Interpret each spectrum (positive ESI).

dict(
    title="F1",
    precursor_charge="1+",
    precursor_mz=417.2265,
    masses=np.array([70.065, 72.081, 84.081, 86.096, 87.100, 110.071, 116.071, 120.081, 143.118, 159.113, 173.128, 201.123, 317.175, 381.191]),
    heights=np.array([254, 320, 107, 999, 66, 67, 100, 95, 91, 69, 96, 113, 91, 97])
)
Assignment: By mass alone: 116.071 C5H10NO2+, 86.096 C5H12N+, 84.081 C5H10N+, 72.081 C4H10N+, 70.065 C4H8N+. Commonly read as 86.096 (leucine or isoleucine immonium), 70.065 (proline immonium), though other structures fit. tR 131 s.

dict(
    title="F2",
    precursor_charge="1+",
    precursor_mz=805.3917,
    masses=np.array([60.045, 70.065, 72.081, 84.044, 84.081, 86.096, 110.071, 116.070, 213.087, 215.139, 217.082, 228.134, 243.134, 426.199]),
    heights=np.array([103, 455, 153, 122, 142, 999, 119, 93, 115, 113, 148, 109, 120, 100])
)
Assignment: By mass alone: 116.070 C5H10NO2+, 86.096 C5H12N+, 84.081 C5H10N+, 84.044 C4H6NO+, 72.081 C4H10N+, 70.065 C4H8N+, 60.045 C2H6NO+. Commonly read as 86.096 (leucine or isoleucine immonium), 70.065 (proline immonium), though other structures fit. tR 132 s.

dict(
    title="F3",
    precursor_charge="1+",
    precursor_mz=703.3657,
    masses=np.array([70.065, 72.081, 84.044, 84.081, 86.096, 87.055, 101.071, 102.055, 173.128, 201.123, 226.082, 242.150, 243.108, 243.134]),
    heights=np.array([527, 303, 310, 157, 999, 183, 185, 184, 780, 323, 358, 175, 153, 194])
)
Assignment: Best ion formula, uncertain: C34H51N6O10+. This ion alone may not settle the call. (p = 0.56). tR 132 s.
Peaks:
- 70.065 C4H8N+
- 72.081 C4H10N+
- 84.044 C4H6NO+
- 84.081 C5H10N+
- 86.096 C5H12N+
- 87.055 C3H7N2O+
- 101.071 C4H9N2O+
- 102.055 C4H8NO2+
- 173.128 C8H17N2O2+
- 201.123 C9H17N2O3+
- 226.082 C9H12N3O4+
- 242.150 C11H20N3O3+

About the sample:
Source: Mus musculus
Instrument: Q Exactive
Run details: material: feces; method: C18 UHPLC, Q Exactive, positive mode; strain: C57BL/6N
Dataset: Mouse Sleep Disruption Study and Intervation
